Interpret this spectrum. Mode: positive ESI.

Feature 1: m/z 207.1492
80.9481 5
83.0607 5 C4H7N2+
96.0811 3 C6H10N+
124.0872 6
148.0862 6
151.0866 7 C8H11N2O+ (loss of C4H8)
152.0301 3
165.1141 16 C10H15NO+•
166.0975 4
174.9841 3
178.1101 11 C10H14N2O+•
179.1198 4
184.9697 5
207.1492 100 precursor
ID: Tentative composition C12H19N2O+. RT = 4.0 min.
Structure candidates for C12H18N2O [M+H]+, most likely first: 0.13 N-[4-(diethylamino)phenyl]acetamide, CCN(CC)c1ccc(NC(C)=O)cc1; 0.03 N-[3-(diethylamino)phenyl]acetamide, CCN(CC)c1cccc(NC(C)=O)c1; 0.84 something else

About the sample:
Sample origin: Bacillus subtilis
Mass spectrometer: Q Exactive HF
Study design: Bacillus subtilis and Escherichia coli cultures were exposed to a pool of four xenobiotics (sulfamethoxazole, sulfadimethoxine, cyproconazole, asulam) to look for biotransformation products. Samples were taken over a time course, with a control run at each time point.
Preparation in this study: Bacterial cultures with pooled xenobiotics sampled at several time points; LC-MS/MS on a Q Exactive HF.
Time: time point 6
Method: Q Exactive HF
Dataset: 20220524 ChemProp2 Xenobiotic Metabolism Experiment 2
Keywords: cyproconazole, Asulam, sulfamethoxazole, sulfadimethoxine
